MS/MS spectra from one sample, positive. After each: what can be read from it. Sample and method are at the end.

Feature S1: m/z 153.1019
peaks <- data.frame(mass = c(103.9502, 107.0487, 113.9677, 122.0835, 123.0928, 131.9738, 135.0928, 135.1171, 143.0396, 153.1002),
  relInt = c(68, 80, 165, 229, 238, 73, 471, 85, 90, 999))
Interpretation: Best ion formula, uncertain: C8H13N2O+. It comes off at 10.3 min.

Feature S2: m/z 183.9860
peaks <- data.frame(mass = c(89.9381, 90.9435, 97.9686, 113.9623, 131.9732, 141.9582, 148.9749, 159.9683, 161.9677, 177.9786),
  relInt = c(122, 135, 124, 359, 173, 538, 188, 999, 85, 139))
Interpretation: Reads as inorganic or metal-containing ion. It comes off at 10.4 min.

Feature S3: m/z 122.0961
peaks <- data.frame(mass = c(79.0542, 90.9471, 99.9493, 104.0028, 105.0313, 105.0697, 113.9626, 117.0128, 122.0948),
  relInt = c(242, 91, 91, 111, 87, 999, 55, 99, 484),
  annotation = c("C6H7+ (C2H5N lost)", NA, NA, NA, NA, "C8H9+ (NH3 lost)", NA, NA, "C8H12N+ precursor"))
Interpretation: Composition C8H12N+; not identified further. This scan alone may not settle the call. It comes off at 10.4 min.

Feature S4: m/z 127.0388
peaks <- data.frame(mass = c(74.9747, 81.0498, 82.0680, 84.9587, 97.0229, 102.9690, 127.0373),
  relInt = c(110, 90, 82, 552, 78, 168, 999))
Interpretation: Best ion formula, uncertain: C6H7O3+. This scan alone may not settle the call. It comes off at 10.4 min.

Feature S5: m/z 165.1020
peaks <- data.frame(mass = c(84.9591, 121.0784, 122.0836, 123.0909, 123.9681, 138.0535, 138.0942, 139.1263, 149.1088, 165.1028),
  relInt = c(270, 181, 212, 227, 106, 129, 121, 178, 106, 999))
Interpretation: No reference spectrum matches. Formula: undetermined. Losses from the precursor: C2H2O to 123.0909. Small ions: 123.0909 C7H11N2+. It comes off at 10.5 min.

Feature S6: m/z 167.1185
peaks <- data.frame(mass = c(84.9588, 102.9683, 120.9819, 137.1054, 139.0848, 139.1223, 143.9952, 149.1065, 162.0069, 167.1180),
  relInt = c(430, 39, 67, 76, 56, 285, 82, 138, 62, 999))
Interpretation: Ion C9H15N2O+, likely [M+H]+ of C9H14N2O; structure open. It comes off at 10.5 min.

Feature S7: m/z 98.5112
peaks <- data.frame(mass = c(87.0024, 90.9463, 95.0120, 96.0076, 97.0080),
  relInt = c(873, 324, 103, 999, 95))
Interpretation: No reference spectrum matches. Formula: undetermined. It comes off at 10.7 min.

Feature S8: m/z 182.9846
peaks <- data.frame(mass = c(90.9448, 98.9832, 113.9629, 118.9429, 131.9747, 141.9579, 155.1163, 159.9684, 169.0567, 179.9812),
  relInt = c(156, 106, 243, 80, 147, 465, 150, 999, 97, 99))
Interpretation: Reads as inorganic or metal-containing ion. It comes off at 10.7 min.

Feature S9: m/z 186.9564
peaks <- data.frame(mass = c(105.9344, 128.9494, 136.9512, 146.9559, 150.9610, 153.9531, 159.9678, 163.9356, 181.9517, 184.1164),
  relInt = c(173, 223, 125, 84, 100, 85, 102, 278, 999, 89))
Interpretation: Best ion formula, uncertain: C4H5Cl2O4+. This scan alone may not settle the call. Much of the strong signal is not assigned to this ion. It comes off at 10.8 min.

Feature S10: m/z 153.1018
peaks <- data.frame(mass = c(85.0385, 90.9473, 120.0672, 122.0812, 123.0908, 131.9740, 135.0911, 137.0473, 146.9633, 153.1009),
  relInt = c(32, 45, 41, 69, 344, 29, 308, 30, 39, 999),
  annotation = c("C3H5N2O+ (C5H8 lost)", NA, "C7H8N2+•", NA, "C7H11N2+ (CH2O lost)", NA, "C8H11N2+ (H2O lost)", NA, NA, "C8H13N2O+ precursor"))
Interpretation: Ion C8H13N2O+, likely [M+H]+ of C8H12N2O; structure open. This scan alone may not settle the call. It comes off at 10.8 min.
Chance of each structure for C8H12N2O [M+H]+: 2-(3,6-dimethylpyrazin-2-yl)ethanol, Cc1cnc(C)c(CCO)n1: 0.30; 2-(5,6-dimethylpyrazin-2-yl)ethanol, Cc1ncc(CCO)nc1C: 0.06; Cc1cnc(CCO)c(C)n1 (in silico): 0.05; other: 0.59

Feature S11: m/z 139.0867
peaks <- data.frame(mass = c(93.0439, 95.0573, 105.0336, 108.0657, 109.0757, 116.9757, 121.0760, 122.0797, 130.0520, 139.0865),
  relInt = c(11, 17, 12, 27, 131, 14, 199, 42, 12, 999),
  annotation = c("C5H5N2+ (C2H6O lost)", NA, NA, NA, "C6H9N2+ (CH2O lost)", NA, "C7H9N2+ (H2O lost)", NA, NA, "C7H11N2O+ precursor"))
Interpretation: Ion C7H11N2O+, likely [M+H]+ of C7H10N2O; structure open. This scan alone may not settle the call. It comes off at 10.9 min.

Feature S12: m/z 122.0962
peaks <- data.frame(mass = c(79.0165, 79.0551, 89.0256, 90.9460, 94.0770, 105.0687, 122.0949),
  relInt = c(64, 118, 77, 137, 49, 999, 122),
  annotation = c(NA, NA, NA, NA, NA, "C8H9+ (NH3 lost)", "C8H12N+ precursor"))
Interpretation: Composition C8H12N+; not identified further. Class: Benzene and substituted derivatives. This scan alone may not settle the call. It comes off at 10.9 min.

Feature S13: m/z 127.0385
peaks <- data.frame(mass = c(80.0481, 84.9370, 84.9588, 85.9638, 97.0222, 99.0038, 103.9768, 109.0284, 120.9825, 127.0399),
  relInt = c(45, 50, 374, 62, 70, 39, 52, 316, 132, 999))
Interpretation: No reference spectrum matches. Formula: undetermined. Losses from the precursor: H2O to 109.0284. Small ions: 109.0284 C6H5O2+. It comes off at 10.9 min.

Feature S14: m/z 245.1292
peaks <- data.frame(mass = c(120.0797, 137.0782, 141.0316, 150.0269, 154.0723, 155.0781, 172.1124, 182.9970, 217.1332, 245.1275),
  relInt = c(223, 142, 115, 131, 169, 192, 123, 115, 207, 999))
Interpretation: Ion C14H17N2O2+, likely [M+H]+ of C14H16N2O2; structure open. It comes off at 11.0 min.

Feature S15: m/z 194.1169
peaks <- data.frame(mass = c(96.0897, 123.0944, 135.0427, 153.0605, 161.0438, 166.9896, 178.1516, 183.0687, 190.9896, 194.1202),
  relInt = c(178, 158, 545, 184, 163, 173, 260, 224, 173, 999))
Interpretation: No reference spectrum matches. Formula: undetermined. Losses from the precursor: C3H9N to 135.0427. It comes off at 11.0 min.

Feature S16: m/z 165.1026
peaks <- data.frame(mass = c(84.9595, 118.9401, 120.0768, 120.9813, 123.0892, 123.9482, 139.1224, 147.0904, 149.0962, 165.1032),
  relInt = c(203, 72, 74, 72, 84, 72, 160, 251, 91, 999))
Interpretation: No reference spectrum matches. Formula: undetermined. Losses from the precursor: H2O to 147.0904. Small ions: 147.0904 C9H11N2+. It comes off at 11.1 min.

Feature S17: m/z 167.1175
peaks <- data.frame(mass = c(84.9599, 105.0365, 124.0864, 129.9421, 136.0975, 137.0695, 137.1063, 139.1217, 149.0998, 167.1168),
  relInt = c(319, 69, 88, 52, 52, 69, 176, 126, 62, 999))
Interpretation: Best ion formula, uncertain: C9H15N2O+. It comes off at 11.1 min.

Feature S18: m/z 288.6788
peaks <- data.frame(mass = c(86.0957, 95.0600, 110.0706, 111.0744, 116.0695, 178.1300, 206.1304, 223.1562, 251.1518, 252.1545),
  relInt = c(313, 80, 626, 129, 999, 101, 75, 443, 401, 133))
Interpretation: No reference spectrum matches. Formula: undetermined. Small ions: 86.0957 C5H12N+. Commonly read as 86.0957 (leucine or isoleucine immonium), though other structures fit. It comes off at 11.2 min.

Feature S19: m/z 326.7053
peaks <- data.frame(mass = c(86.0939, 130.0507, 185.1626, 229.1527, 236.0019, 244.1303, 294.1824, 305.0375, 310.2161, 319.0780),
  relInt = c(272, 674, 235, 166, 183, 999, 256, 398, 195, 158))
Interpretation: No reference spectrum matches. Formula: undetermined. It comes off at 11.2 min.

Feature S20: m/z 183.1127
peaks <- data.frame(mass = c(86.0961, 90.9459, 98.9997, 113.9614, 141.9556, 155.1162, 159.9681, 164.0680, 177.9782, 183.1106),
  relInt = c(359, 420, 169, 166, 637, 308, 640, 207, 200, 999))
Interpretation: Best ion formula, uncertain: C9H15N2O2+. Much of the strong signal is not assigned to this ion. It comes off at 11.2 min.

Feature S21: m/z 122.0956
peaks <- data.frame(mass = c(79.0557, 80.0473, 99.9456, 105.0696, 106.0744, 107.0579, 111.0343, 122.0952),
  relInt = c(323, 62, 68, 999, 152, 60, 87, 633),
  annotation = c(NA, NA, NA, "C8H9+ (NH3 lost)", NA, NA, NA, "C8H12N+ precursor"))
Interpretation: Composition C8H12N+; not identified further. Class: Benzene and substituted derivatives. This scan alone may not settle the call. It comes off at 11.3 min.

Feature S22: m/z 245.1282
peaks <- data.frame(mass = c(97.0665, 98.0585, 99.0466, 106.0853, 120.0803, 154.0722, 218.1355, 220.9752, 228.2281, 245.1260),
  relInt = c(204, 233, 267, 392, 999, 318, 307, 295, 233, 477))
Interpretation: [M+H]+ of C14H16N2O2; a weak lead is cyclo(L-Phe-D-Pro), O=C1NC(Cc2ccccc2)C(=O)N2CCCC12 or something close to it. It comes off at 11.4 min.

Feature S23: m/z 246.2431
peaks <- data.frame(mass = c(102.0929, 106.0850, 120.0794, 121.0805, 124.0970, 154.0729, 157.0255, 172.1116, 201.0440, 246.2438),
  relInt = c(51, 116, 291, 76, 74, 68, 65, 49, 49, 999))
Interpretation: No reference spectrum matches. Tentative formulas, best first: C14H32NO2+, score 0.09. Small ions: 106.0850 C4H12NO2+. It comes off at 11.4 min.

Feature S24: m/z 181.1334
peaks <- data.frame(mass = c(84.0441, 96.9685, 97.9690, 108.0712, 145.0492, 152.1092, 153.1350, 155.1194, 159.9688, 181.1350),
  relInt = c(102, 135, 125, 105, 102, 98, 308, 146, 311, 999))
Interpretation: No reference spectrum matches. Formula: undetermined. Small ions: 84.0441 C4H6NO+. Commonly read as 84.0441 (glutamate or glutamine fragment), though other structures fit. It comes off at 11.4 min.

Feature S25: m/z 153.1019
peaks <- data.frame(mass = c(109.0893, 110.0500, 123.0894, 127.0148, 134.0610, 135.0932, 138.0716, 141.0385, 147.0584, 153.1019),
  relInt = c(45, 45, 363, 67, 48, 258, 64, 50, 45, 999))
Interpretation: Ion C8H13N2O+, likely [M+H]+ of C8H12N2O; structure open. It comes off at 11.4 min.

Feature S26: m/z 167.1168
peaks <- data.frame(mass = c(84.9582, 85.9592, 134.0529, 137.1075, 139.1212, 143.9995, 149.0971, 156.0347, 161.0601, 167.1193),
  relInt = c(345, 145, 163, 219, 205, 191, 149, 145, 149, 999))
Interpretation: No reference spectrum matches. Formula: undetermined. Losses from the precursor: CO to 139.1212. Small ions: 137.1075 C8H13N2+. It comes off at 11.5 min.

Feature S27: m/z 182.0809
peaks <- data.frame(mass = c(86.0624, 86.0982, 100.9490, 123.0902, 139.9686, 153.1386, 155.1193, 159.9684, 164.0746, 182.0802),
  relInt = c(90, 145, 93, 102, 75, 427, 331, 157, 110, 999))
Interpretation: Best ion formula, uncertain: C9H12NO3+. It comes off at 11.6 min.

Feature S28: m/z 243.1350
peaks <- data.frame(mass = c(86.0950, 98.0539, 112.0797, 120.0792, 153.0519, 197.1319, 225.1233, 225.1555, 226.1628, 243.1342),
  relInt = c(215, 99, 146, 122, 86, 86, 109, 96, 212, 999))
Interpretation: Best ion formula, uncertain: C11H19N2O4+. This spectrum alone may not be enough to confirm it. It comes off at 11.7 min.

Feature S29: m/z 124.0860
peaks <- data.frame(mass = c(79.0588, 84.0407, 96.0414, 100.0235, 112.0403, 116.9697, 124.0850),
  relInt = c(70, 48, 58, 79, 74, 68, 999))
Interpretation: Best ion formula, uncertain: C6H10N3+. This scan alone may not settle the call. It comes off at 12.0 min.

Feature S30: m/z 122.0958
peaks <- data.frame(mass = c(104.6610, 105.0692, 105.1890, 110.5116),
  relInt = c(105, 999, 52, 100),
  annotation = c(NA, "C8H9+ (NH3 lost)", NA, NA))
Interpretation: Best ion formula, uncertain: C8H12N+. This scan alone may not settle the call. It comes off at 12.1 min.

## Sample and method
Organism: Citrobacter freundii
Mass spectrometer: maXis 4G
Extract: solid-phase extraction, methanol eluate
Medium: tryptic soy broth
Material: culture supernatant
Data set: AMG Bloom Attack
Tags: bacteria, cultures, bloom
